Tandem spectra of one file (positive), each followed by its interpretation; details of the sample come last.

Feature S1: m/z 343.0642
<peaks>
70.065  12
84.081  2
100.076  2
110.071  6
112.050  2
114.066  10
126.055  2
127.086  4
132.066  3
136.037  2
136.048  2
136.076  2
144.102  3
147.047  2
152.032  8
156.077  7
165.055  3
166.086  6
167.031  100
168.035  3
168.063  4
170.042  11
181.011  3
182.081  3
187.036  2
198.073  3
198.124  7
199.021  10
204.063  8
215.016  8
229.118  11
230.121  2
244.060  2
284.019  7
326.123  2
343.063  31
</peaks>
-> Precursor loses C6H8O6 to 167.031. Fragments with one fitting formula: 156.077 C6H10N3O2+, 114.066 C4H8N3O+, 110.071 C5H8N3+, 70.065 C4H8N+. Formula: undetermined. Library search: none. Eluted at 0.4 min.

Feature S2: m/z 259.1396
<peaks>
81.045  2
84.044  2
84.081  6 [C5H10N+]
85.028  3
99.044  2
110.035  3
112.050  22 [C4H6N3O+]
113.054  2
114.066  39 [C4H8N3O+]
116.107  1
126.066  7 [C5H8N3O+]
127.050  13 [C5H7N2O2+]
127.061  5 [C4H7N4O+]
128.045  4 [C4H6N3O2+]
144.102  2
145.105  1
146.081  100 [C6H12NO3+]
147.085  3
241.117  1
</peaks>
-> Best ion formula, uncertain: C10H19N4O4+. Estimated probability 0.72. Eluted at 0.3 min.

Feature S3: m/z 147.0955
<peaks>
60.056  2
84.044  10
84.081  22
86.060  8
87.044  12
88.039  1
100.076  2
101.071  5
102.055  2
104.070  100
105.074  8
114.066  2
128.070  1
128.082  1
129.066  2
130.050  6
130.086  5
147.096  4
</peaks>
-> C5H12N3O2+; most likely C5H11N3O2 as [M+H]+. No structure assigned. What was isolated is the M+1 isotope of that ion. Estimated probability 0.92. Eluted at 0.3 min.

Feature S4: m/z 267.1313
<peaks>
60.081  3
61.040  4
69.070  3
77.006  6
84.081  6 [C5H10N+]
85.028  6 [C4H5O2+]
85.065  3
88.039  9 [C3H6NO2+]
94.032  5
96.044  4 [C5H6NO+]
100.076  22 [C5H10NO+]
114.066  15
120.081  5 [C8H10N+]
122.071  3
124.039  19 [C6H6NO2+]
126.022  4
130.050  11 [C5H8NO3+]
130.086  5 [C6H12NO2+]
136.062  82
144.102  5 [C7H14NO2+]
150.055  7 [C8H8NO2+]
153.066  4 [C7H9N2O2+]
154.048  63 [C5H9NNaO3+]
154.084  15 [C6H13NNaO2+]
162.022  5
163.087  4 [C9H11N2O+]
169.134  9 [C9H17N2O+]
203.079  10
207.113  4 [C11H15N2O2+]
208.060  10
209.093  6
209.128  20 [C11H17N2O2+]
220.064  3
220.109  4
222.160  4
267.132  100 [precursor]
</peaks>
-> C11H20N2NaO4+; most likely C11H20N2O4 as [M+Na]+. No structure assigned. Likely class: Carboxylic acids and derivatives. Estimated probability 0.93. Eluted at 0.4 min.

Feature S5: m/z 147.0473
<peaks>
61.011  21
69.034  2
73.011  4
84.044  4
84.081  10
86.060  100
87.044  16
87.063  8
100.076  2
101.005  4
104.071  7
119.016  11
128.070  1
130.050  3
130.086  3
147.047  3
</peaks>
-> Ion formula C6H11O2S+; adduct and structure open. This ion alone may not settle the call. Much of the strong signal is not assigned to this ion. Eluted at 0.4 min.

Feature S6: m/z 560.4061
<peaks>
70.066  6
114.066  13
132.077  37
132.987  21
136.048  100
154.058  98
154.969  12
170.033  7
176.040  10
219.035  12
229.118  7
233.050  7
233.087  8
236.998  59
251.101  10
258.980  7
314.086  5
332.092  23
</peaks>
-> Fragments with one fitting formula: 114.066 C4H8N3O+, 70.066 C4H8N+. Formula: undetermined. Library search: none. Eluted at 0.3 min.

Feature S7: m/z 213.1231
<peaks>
70.065  100 [C4H8N+]
71.069  2
84.081  3
98.060  2
109.076  4
111.044  3
114.066  2
116.070  26 [C5H10NO2+]
121.064  1
124.087  10
125.023  1
125.060  2
125.071  3
134.060  1
135.091  2
136.087  2
137.060  1
149.060  8 [C9H9O2+]
150.064  1
153.055  9 [C8H9O3+]
153.066  7 [C7H9N2O2+]
154.058  1
166.086  6 [C9H12NO2+]
166.098  16
167.101  3
167.118  2
168.113  1
170.092  5
177.102  2
194.080  1
194.095  2
194.117  2
195.063  2
195.079  5
195.112  4
213.123  42 [precursor]
</peaks>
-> [M+H]+ of C10H16N2O3; a weak lead is Pro-Pro, O=C(O)C1CCCN1C(=O)C1CCCN1 or something close to it. Likely class: Carboxylic acids and derivatives. Estimated probability 0.68. Eluted at 0.4 min.
Structure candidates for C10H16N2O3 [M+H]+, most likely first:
  Pro-Pro, O=C(O)C1CCCN1C(=O)C1CCCN1, p=68%
  other, p=32%

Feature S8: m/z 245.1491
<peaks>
68.050  1
70.065  7 [C4H8N+]
71.061  2
84.044  2
84.081  2
86.060  12 [C4H8NO+]
86.096  60 [C5H12N+]
87.100  2
98.060  1
100.076  3
114.055  2
114.091  1
115.087  4 [C5H11N2O+]
116.070  6 [C5H10NO2+]
132.065  100 [C5H10NO3+]
133.069  3
140.071  1
157.097  4
158.081  6 [C7H12NO3+]
172.108  1
175.107  3
203.150  2
214.119  2
227.103  2
245.151  20 [precursor]
</peaks>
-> [M+H]+ of C11H20N2O4; a weak lead is CC(C)CC(N)C(=O)N1CC(O)CC1C(=O)O or something close to it. Likely class: Carboxylic acids and derivatives. Estimated probability 0.69. Eluted at 0.4 min.
Structure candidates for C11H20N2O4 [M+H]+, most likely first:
  CC(C)CC(N)C(=O)N1CC(O)CC1C(=O)O, p=69%
  isoleucyl-hydroxyproline, CCC(C)C(N)C(=O)N1CC(O)CC1C(=O)O, p=13%
  other, p=18%

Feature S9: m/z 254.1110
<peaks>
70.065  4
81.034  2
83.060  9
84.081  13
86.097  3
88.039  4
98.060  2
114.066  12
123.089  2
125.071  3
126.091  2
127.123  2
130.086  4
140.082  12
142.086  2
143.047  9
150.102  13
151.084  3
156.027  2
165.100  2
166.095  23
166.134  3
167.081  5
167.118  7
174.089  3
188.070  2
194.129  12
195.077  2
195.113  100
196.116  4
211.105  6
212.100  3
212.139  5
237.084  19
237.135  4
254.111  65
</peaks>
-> Ion formula C9H17N3NaO4+; adduct and structure open. Eluted at 0.4 min.

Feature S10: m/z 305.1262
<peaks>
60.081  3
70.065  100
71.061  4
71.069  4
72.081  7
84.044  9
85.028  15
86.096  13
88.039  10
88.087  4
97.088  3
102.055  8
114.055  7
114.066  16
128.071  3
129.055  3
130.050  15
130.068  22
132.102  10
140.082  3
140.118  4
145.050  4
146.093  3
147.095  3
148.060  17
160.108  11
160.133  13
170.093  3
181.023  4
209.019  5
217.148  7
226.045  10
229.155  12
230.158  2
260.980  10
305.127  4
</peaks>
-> Fragments with one fitting formula: 160.133 C8H18NO2+, 160.108 C6H14N3O2+, 148.060 C5H10NO4+, 132.102 C6H14NO2+, 130.050 C5H8NO3+, 114.066 C4H8N3O+, 114.055 C5H8NO2+, 102.055 C4H8NO2+, 88.039 C3H6NO2+, 86.096 C5H12N+, 85.028 C4H5O2+, 84.044 C4H6NO+, 72.081 C4H10N+, 70.065 C4H8N+. Often a marker: 70.065 (proline immonium); isomers are possible. Formula: undetermined. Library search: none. Eluted at 0.4 min.

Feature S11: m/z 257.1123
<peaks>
69.034  2
70.065  7 [C4H8N+]
80.050  2
82.065  8 [C5H8N+]
84.081  3 [C5H10N+]
85.028  5 [C4H5O2+]
96.044  2
97.028  2 [C5H5O2+]
98.060  2 [C5H8NO+]
100.075  2
108.044  31 [C6H6NO+]
110.071  3
112.050  21
112.087  3
114.066  23
115.039  2
125.071  57 [C6H9N2O+]
126.066  6
126.076  2
129.048  2
130.050  2
140.118  2
143.071  2 [C7H11O3+]
144.102  41 [C7H14NO2+]
149.023  9 [C8H5O3+]
159.041  2
169.133  2
172.953  2
192.065  2
196.072  9
197.075  2
210.088  6
214.975  2
240.086  47 [C11H14NO5+]
241.090  3
257.113  100 [precursor]
</peaks>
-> C11H17N2O5+; most likely C11H16N2O5 as [M+H]+. No structure assigned. Estimated probability 0.80. Eluted at 0.4 min.
Structure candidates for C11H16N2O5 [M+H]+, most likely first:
  1-(beta-Ribofuranosyl)-1,4-dihydronicotinamide, NC(=O)C1=CN(C2OC(CO)C(O)C2O)C=CC1, p=45%
  other, p=55%

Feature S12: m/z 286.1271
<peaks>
57.034  2
60.081  9 [C3H10N+]
69.034  2
70.065  12 [C4H8N+]
84.081  4
85.028  100 [C4H5O2+]
86.032  2
86.060  4 [C4H8NO+]
86.096  5 [C5H12N+]
97.028  2
100.076  13 [C5H10NO+]
114.066  9
116.071  5 [C5H10NO2+]
122.071  2
125.023  46 [C6H5O3+]
126.026  2
127.087  3
129.102  2
140.081  5
143.034  3
144.102  13 [C7H14NO2+]
146.081  5 [C6H12NO3+]
153.041  19
154.044  3
154.061  2
155.081  2
169.133  13
170.137  2
173.092  3
174.148  2
180.113  4
189.087  4
209.044  52 [C10H9O5+]
210.048  4
227.055  23 [C10H11O6+]
286.128  44 [precursor]
</peaks>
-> C13H20NO6+; most likely C13H19NO6 as [M+H]+. No structure assigned. Estimated probability 0.85. Eluted at 0.4 min.
Structure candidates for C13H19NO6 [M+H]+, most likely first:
  5-hydroxymethyl-2-furoylcarnitine, C[N+](C)(C)CC(CC(=O)[O-])OC(=O)c1ccc(CO)o1, p=51%
  C=C(C(=C)C(=O)OC(CC(=O)[O-])C[N+](C)(C)C)C(=O)O, p=6%
  other, p=43%

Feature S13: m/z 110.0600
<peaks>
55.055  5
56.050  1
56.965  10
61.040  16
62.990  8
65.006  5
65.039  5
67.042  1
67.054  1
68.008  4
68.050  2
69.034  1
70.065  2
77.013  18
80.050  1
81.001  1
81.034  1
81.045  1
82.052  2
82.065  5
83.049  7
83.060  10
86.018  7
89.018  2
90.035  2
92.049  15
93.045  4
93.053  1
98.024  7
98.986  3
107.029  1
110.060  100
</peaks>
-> C6H8NO+; most likely C6H7NO as [M+H]+. No structure assigned. Eluted at 0.4 min.

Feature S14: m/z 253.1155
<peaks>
61.040  1
70.065  2
71.050  2
81.034  1
83.060  1
84.081  10 [C5H10N+]
88.039  4 [C3H6NO2+]
100.075  3 [C5H10NO+]
114.066  6
120.081  1
124.087  1
127.123  3 [C7H15N2+]
130.050  2 [C5H8NO3+]
130.086  1
136.062  3
136.076  2 [C8H10NO+]
137.046  3
140.082  6
143.047  1
148.087  1
148.112  3
165.100  44 [C7H14N2NaO+]
166.084  12 [C7H13NNaO2+]
167.069  2 [C9H11O3+]
173.018  3
174.091  1
188.070  1
193.097  12 [C10H13N2O2+]
194.101  2
194.129  2
195.113  15 [C10H15N2O2+]
207.112  1
211.105  6 [C8H16N2NaO3+]
235.106  4 [C10H16N2NaO3+]
237.084  2 [C9H14N2NaO4+]
253.116  100 [precursor]
</peaks>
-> Tentatively N,N'-Diacetyl-lysine, CC(=O)NCCCCC(NC(C)=O)C(=O)O (C10H18N2O4, [M+Na]+). Likely class: Carboxylic acids and derivatives. Estimated probability 0.58. Eluted at 0.5 min.
Structure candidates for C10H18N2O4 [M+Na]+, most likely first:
  N,N'-Diacetyl-lysine, CC(=O)NCCCCC(NC(C)=O)C(=O)O, p=58%
  other, p=42%

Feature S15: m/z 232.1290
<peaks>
60.045  7 [C2H6NO+]
60.081  4
70.029  5 [C3H4NO+]
70.065  11 [C4H8N+]
71.069  3
72.081  17 [C4H10N+]
74.024  4
84.081  100 [C5H10N+]
85.028  5 [C4H5O2+]
85.084  3
86.032  3
88.039  3
100.076  5 [C5H10NO+]
110.060  3
114.066  6 [C4H8N3O+]
118.086  12 [C5H12NO2+]
121.065  40 [C8H9O+]
126.091  14 [C7H12NO+]
127.087  54 [C6H11N2O+]
128.070  100 [C6H10NO2+]
129.074  3
129.102  8 [C6H13N2O+]
139.086  3
141.102  3
142.086  5 [C7H12NO2+]
143.090  5
144.091  7
152.070  3
152.107  13
167.081  4 [C8H11N2O2+]
169.097  4 [C8H13N2O2+]
173.092  66 [C7H13N2O3+]
187.108  17 [C8H15N2O3+]
197.092  10 [C9H13N2O3+]
201.021  4
215.103  31 [C9H15N2O4+]
</peaks>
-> Tentatively N-acetylhomocitrulline, CC(=O)NC(CCCCNC(N)=O)C(=O)O (C9H17N3O4, [M+H]+). Likely class: Carboxylic acids and derivatives. Estimated probability 0.56. Eluted at 0.4 min.
Structure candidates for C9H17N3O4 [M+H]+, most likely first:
  N-acetylhomocitrulline, CC(=O)NC(CCCCNC(N)=O)C(=O)O, p=56%
  6-acetamido-2-(carbamoylamino)hexanoic acid, CC(=O)NCCCCC(NC(N)=O)C(=O)O, p=4%
  other, p=40%

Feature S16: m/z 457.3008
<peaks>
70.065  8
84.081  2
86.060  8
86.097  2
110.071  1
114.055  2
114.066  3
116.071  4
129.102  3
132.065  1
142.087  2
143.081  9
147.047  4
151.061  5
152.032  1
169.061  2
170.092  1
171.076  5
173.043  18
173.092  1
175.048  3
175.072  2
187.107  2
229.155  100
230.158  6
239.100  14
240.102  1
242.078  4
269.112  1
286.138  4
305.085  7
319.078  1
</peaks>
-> Possibly a dimer of the ion at 229.155. Fragments with one fitting formula: 151.061 C6H7N4O+, 143.081 C6H11N2O2+, 86.060 C4H8NO+, 70.065 C4H8N+. Formula: undetermined. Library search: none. Eluted at 0.4 min.

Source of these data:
Source: Homo sapiens
MS platform: Q Exactive
Preparation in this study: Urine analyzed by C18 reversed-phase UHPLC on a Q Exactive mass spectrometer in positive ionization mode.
Sample: clinical group: healthy; method: C18 RP-UHPLC positive mode, Q Exactive; material: urine
Project: SEED Grants - - Urine
Accession: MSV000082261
